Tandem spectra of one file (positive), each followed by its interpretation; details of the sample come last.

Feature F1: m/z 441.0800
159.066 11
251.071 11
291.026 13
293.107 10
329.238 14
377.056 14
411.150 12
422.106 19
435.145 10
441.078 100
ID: The ion is C20H18NaO10+. This ion alone may not settle the call. tR 3.5 min.

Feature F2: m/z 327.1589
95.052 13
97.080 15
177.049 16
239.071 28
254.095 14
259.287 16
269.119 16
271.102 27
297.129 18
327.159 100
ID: Best ion formula, uncertain: C20H23O4+. Much of the strong signal is not assigned to this ion. tR 3.2 min.

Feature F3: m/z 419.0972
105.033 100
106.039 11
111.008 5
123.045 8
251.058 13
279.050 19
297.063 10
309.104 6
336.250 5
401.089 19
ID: Best ion formula, uncertain: C20H19O10+. This scan alone may not settle the call. tR 3.3 min.
Peak formulas, by exact mass: m/z 105.033 C7H5O+; m/z 111.008 C5H3O3+; m/z 123.045 C7H7O2+; m/z 279.050 C13H11O7+; m/z 401.089 C20H17O9+

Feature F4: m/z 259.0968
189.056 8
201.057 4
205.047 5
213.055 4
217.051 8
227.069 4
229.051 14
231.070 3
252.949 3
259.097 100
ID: Likely formula C15H14O4 ([M+H]+, ion C15H15O4+). tR 2.6 min.
Peak formulas, by exact mass: m/z 189.056 C11H9O3+; m/z 213.055 C13H9O3+; m/z 217.051 C12H9O4+; m/z 227.069 C14H11O3+; m/z 229.051 C13H9O4+; m/z 259.097 precursor

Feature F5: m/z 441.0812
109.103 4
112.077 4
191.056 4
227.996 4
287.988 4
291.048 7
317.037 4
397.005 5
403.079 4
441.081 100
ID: Best ion formula, uncertain: C20H18NaO10+. This ion alone may not settle the call. tR 3.3 min.

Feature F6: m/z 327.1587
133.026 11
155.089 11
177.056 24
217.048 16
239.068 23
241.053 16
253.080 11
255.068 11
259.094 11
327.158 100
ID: Likely formula C20H22O4 ([M+H]+, ion C20H23O4+). tR 3.1 min.

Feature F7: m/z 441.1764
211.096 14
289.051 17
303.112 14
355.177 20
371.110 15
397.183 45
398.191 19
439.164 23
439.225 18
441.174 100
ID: Best ion formula, uncertain: C19H30NaO10+. This scan alone may not settle the call. tR 2.7 min.

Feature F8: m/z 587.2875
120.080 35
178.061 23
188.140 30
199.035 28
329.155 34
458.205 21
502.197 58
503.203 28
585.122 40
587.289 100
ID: Likely formula C33H38N4O6 ([M+H]+, ion C33H39N4O6+). This scan alone may not settle the call. tR 3.0 min.
Peak formulas, by exact mass: m/z 120.080 C8H10N+; m/z 178.061 C8H8N3O2+; m/z 199.035 C7H7N2O5+; m/z 329.155 C23H21O2+; m/z 458.205 C27H28N3O4+; m/z 502.197 C28H28N3O6+; m/z 587.289 precursor

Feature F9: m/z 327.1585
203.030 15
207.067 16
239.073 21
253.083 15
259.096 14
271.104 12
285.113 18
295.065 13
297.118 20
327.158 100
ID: Best ion formula, uncertain: C20H23O4+. tR 3.3 min.

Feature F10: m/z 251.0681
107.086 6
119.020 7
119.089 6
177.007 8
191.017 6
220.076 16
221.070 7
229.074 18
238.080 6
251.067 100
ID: Best ion formula, uncertain: C14H12NaO3+. This ion alone may not settle the call. tR 2.7 min.

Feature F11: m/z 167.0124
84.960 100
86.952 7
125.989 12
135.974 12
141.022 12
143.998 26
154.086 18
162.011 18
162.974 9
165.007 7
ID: Likely inorganic or metal-containing ion. tR 3.6 min.

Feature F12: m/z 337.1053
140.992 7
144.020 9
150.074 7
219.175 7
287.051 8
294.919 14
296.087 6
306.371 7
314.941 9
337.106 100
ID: Best ion formula, uncertain: C18H18NaO5+. This scan alone may not settle the call. tR 3.0 min.

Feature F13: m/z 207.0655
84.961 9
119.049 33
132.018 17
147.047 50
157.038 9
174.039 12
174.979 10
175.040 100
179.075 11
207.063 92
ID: [M+H-H2O]+ of C11H12O5; best candidate, uncertain: Sinapic acid, COc1cc(C=CC(=O)O)cc(OC)c1O. This scan alone may not settle the call. tR 2.9 min.
Possible structures for C11H12O5 [M+H-H2O]+ (probability): 63% Sinapic acid, COc1cc(C=CC(=O)O)cc(OC)c1O; 8% 3-(3,4-dihydroxy-5-methoxyphenyl)-2-methylprop-2-enoic acid, COc1cc(C=C(C)C(=O)O)cc(O)c1O; 3% 3-(4-hydroxy-2,5-dimethoxyphenyl)prop-2-enoic acid, COc1cc(C=CC(=O)O)c(OC)cc1O; 3% 3-(3-hydroxy-2,4-dimethoxyphenyl)prop-2-enoic acid, COc1ccc(C=CC(=O)O)c(OC)c1O; 23% something else
Peak formulas, by exact mass: m/z 119.049 C8H7O+; m/z 175.040 C10H7O3+; m/z 207.063 precursor

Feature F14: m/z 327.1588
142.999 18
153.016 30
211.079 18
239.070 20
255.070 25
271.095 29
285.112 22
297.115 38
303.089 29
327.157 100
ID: Best ion formula, uncertain: C20H23O4+. Much of the strong signal is not assigned to this ion. tR 2.8 min.

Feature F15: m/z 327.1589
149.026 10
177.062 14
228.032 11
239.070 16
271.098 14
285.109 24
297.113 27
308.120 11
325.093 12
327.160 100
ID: The ion is C20H23O4+. tR 3.3 min.

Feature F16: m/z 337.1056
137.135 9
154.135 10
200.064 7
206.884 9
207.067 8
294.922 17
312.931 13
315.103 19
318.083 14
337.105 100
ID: Best ion formula, uncertain: C18H18NaO5+. This scan alone may not settle the call. tR 2.7 min.

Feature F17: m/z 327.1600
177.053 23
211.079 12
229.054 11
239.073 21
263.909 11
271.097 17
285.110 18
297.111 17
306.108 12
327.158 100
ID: Best ion formula, uncertain: C20H23O4+. tR 3.1 min.

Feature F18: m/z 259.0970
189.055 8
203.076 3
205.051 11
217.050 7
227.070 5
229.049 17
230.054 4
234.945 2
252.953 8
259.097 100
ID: Likely formula C15H14O4 ([M+H]+, ion C15H15O4+). tR 3.2 min.
Peak formulas, by exact mass: m/z 189.055 C11H9O3+; m/z 205.051 C11H9O4+; m/z 217.050 C12H9O4+; m/z 227.070 C14H11O3+; m/z 229.049 C13H9O4+; m/z 259.097 precursor

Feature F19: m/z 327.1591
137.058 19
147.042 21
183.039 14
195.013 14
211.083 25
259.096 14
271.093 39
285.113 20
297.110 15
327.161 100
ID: Best ion formula, uncertain: C20H23O4+. Much of the strong signal is not assigned to this ion. tR 2.7 min.

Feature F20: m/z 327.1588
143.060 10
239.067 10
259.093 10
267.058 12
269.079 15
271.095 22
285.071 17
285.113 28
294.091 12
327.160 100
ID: Best ion formula, uncertain: C20H23O4+. tR 3.2 min.

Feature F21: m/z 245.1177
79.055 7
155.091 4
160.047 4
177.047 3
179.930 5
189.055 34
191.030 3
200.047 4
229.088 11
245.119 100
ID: Likely formula C15H16O3 ([M+H]+, ion C15H17O3+). tR 3.0 min.
Possible structures for C15H16O3 [M+H]+ (probability): 34% Osthole, COc1ccc2ccc(=O)oc2c1CC=C(C)C; 6% 2-tert-butyl-4-methylidenechromene-6-carboxylic acid, C=C1C=C(C(C)(C)C)Oc2ccc(C(=O)O)cc21; 60% something else
Peak formulas, by exact mass: m/z 79.055 C6H7+; m/z 189.055 C11H9O3+; m/z 245.119 precursor

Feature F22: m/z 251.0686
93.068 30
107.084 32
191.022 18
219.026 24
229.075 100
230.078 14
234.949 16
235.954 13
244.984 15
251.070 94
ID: Best ion formula, uncertain: C14H12NaO3+. This ion alone may not settle the call. Much of the strong signal is not assigned to this ion. tR 2.7 min.

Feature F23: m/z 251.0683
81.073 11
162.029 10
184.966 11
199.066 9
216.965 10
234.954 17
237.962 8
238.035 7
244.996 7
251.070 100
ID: Best ion formula, uncertain: C14H12NaO3+. This ion alone may not settle the call. tR 3.2 min.

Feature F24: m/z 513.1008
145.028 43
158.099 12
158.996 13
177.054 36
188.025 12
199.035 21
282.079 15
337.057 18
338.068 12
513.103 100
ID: Best ion formula, uncertain: C23H22NaO12+. This scan alone may not settle the call. tR 3.3 min.

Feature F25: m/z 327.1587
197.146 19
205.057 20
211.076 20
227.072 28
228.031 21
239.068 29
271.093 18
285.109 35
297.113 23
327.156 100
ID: The ion is C20H23O4+. Much of the strong signal is not assigned to this ion. tR 3.1 min.

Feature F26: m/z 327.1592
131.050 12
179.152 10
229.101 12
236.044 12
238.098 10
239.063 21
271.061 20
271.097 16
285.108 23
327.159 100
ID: The ion is C20H23O4+. This scan alone may not settle the call. tR 2.7 min.

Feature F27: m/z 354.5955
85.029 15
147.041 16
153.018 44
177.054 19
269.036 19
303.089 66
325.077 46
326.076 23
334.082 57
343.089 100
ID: Small ions: 85.029 C4H5O2+. tR 2.8 min.

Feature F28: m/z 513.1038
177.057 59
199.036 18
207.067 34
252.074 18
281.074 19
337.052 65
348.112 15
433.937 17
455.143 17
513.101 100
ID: Best ion formula, uncertain: C23H22NaO12+. This scan alone may not settle the call. tR 3.4 min.

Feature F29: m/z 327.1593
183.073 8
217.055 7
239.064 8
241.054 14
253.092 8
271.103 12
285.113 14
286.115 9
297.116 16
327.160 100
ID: Best ion formula, uncertain: C20H23O4+. This scan alone may not settle the call. tR 2.8 min.

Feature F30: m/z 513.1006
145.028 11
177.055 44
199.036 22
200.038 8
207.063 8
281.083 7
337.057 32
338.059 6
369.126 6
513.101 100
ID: Best ion formula, uncertain: C23H22NaO12+. tR 3.4 min.
Peak formulas, by exact mass: m/z 145.028 C9H5O2+; m/z 177.055 C10H9O3+; m/z 199.036 C10H8NaO3+; m/z 337.057 C15H13O9+; m/z 513.101 precursor

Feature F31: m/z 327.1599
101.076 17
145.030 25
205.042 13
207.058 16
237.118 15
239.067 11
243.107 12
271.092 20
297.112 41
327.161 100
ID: Best ion formula, uncertain: C20H23O4+. Much of the strong signal is not assigned to this ion. tR 3.3 min.

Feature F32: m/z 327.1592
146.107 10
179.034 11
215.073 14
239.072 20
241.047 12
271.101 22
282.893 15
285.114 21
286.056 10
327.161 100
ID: Best ion formula, uncertain: C20H23O4+. tR 3.3 min.

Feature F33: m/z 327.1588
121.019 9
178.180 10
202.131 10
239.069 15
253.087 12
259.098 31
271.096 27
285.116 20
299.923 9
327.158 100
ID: Likely formula C20H22O4 ([M+H]+, ion C20H23O4+). tR 3.3 min.

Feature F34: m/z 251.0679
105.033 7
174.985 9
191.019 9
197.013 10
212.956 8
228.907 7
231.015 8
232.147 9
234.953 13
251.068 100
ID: The ion is C14H12NaO3+. This ion alone may not settle the call. tR 3.2 min.

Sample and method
Species: Citrus sinensis
Acquired on: maXis 4G
Preparation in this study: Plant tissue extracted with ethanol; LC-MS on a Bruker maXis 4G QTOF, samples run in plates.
Sample: health: Survivor; strain: Parson Brown; hlb disease rating: 2; genotype: rootstock: Sour Orange; material: Budwood
Study: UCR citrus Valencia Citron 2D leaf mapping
